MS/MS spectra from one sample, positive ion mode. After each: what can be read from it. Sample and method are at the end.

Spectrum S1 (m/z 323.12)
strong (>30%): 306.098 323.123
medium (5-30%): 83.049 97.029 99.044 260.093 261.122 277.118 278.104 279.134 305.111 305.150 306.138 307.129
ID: No formula scored well. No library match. tR 1.6 min.

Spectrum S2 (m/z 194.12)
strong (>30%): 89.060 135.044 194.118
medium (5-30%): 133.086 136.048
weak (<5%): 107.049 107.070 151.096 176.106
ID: By mass alone: 89.060 C4H9O2+. Often a marker: 89.060 (polyethylene glycol unit); isomers are possible. No formula scored well. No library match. tR 1.6 min.

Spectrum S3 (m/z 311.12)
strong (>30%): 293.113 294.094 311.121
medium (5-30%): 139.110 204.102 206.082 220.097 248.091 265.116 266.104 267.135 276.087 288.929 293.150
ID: Likely metal adduct ion. tR 1.6 min.

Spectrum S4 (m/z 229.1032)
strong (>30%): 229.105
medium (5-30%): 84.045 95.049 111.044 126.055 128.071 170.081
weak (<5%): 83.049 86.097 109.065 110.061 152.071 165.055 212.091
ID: No formula scored well. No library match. tR 1.6 min.

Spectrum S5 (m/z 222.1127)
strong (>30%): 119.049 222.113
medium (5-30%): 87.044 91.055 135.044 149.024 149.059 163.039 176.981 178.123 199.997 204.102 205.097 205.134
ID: By mass alone: 91.055 C7H7+, 87.044 C4H7O2+. Often a marker: 91.055 (benzyl or tropylium); isomers are possible. No formula scored well. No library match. tR 1.6 min.

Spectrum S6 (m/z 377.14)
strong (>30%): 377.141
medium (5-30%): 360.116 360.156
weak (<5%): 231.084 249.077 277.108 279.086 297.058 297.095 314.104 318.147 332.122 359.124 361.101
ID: No formula scored well. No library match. tR 1.6 min.

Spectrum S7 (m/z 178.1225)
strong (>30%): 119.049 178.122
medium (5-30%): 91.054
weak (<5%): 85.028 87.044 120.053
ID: By mass alone: 91.054 C7H7+. Often a marker: 91.054 (benzyl or tropylium); isomers are possible. No formula scored well. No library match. tR 1.7 min.

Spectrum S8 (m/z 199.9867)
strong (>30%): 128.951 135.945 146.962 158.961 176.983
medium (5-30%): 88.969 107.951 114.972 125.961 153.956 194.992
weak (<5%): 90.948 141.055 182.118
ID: Likely inorganic or metal-containing ion. tR 1.7 min.

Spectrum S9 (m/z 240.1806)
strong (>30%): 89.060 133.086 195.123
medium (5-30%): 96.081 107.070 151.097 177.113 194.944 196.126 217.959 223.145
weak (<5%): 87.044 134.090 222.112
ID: By mass alone: 107.070 C4H11O3+. No formula scored well. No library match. tR 1.7 min.

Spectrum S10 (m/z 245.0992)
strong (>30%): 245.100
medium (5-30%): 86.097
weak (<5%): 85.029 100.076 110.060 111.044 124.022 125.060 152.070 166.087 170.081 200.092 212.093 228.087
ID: By mass alone: 86.097 C5H12N+. Often a marker: 86.097 (leucine or isoleucine immonium); isomers are possible. No formula scored well. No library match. tR 1.7 min.

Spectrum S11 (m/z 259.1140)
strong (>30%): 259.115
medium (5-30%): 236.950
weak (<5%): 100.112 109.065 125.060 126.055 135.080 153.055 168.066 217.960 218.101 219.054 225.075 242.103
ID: No formula scored well. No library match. tR 1.7 min.

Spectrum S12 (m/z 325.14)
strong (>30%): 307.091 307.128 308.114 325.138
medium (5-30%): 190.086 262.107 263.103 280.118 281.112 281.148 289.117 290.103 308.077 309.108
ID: No formula scored well. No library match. tR 1.7 min.

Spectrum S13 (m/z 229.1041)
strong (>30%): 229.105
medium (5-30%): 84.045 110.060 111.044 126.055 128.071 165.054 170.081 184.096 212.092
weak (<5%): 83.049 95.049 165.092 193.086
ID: By mass alone: 84.045 C4H6NO+. Often a marker: 84.045 (glutamate or glutamine fragment); isomers are possible. No formula scored well. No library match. tR 1.7 min.

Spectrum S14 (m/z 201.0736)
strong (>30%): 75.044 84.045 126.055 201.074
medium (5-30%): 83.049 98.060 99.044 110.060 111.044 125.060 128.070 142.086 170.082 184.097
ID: By mass alone: 84.045 C4H6NO+, 75.044 C3H7O2+. Often a marker: 84.045 (glutamate or glutamine fragment); isomers are possible. No formula scored well. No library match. tR 1.7 min.

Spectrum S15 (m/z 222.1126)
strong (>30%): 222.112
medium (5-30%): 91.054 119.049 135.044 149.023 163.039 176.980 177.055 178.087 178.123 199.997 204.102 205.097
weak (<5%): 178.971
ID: By mass alone: 91.054 C7H7+. Often a marker: 91.054 (benzyl or tropylium); isomers are possible. No formula scored well. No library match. tR 1.7 min.

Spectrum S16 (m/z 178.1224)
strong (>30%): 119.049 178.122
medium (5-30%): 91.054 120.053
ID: By mass alone: 91.054 C7H7+. Often a marker: 91.054 (benzyl or tropylium); isomers are possible. No formula scored well. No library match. tR 1.8 min.

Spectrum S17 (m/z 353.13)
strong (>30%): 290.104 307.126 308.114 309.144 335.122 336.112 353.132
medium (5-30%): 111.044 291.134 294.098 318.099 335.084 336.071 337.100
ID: No formula scored well. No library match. tR 1.8 min.

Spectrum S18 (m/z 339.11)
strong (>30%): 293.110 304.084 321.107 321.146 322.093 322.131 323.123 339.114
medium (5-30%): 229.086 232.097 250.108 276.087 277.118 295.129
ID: No formula scored well. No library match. tR 1.8 min.

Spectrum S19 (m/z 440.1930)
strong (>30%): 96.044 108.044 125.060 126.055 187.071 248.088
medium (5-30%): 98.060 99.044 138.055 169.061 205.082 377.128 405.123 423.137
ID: No formula scored well. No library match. tR 1.8 min.

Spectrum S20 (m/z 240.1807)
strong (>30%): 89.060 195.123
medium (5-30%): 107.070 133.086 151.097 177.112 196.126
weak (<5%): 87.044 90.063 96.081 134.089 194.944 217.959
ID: By mass alone: 107.070 C4H11O3+. No formula scored well. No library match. tR 1.8 min.

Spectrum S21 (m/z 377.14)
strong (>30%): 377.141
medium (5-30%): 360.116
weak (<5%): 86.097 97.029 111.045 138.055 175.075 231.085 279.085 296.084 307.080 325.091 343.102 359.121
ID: By mass alone: 86.097 C5H12N+. Often a marker: 86.097 (leucine or isoleucine immonium); isomers are possible. No formula scored well. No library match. tR 1.8 min.

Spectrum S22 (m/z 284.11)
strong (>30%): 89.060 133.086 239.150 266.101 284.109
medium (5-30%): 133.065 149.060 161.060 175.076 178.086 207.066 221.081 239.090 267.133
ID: By mass alone: 89.060 C4H9O2+. Often a marker: 89.060 (polyethylene glycol unit); isomers are possible. No formula scored well. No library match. tR 1.8 min.

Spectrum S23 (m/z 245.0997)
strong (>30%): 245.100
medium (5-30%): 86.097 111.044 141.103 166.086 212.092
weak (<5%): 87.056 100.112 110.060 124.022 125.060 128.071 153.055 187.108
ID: By mass alone: 87.056 C3H7N2O+, 86.097 C5H12N+. Often a marker: 86.097 (leucine or isoleucine immonium); isomers are possible. No formula scored well. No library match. tR 1.8 min.

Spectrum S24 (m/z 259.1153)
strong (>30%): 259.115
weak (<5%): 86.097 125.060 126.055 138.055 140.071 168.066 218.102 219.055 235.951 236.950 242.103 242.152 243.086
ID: By mass alone: 86.097 C5H12N+. Often a marker: 86.097 (leucine or isoleucine immonium); isomers are possible. No formula scored well. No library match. tR 1.8 min.

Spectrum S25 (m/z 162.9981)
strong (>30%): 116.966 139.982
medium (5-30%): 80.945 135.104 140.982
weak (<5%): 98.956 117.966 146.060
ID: Likely inorganic or metal-containing ion. tR 1.8 min.

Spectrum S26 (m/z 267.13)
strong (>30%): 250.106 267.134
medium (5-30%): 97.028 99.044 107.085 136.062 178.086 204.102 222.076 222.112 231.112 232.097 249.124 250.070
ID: Likely calcium adduct ion: CaC10H27O3S+. tR 1.8 min.

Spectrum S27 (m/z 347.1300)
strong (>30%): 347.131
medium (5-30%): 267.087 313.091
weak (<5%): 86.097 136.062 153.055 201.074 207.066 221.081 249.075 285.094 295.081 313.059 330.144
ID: By mass alone: 86.097 C5H12N+. Often a marker: 86.097 (leucine or isoleucine immonium); isomers are possible. No formula scored well. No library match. tR 1.8 min.

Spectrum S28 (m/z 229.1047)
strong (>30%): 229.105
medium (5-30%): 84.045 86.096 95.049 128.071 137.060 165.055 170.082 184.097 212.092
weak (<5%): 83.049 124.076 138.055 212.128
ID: By mass alone: 86.096 C5H12N+, 84.045 C4H6NO+. Often a marker: 86.096 (leucine or isoleucine immonium), 84.045 (glutamate or glutamine fragment); isomers are possible. No formula scored well. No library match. tR 1.8 min.

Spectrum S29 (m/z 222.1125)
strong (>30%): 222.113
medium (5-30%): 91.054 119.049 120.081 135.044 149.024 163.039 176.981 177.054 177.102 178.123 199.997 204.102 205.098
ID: By mass alone: 120.081 C8H10N+, 91.054 C7H7+. Often a marker: 120.081 (phenylalanine immonium), 91.054 (benzyl or tropylium); isomers are possible. No formula scored well. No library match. tR 1.8 min.

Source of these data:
Source given for the study: environmental samples
MS platform: Q Exactive
Preparation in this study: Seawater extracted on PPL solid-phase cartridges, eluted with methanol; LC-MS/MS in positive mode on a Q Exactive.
Method: positive mode
Material: seawater dissolved organic matter
Extract: PPL solid-phase extraction
Dataset: Marine DOM Hawaii K-Bay Survey
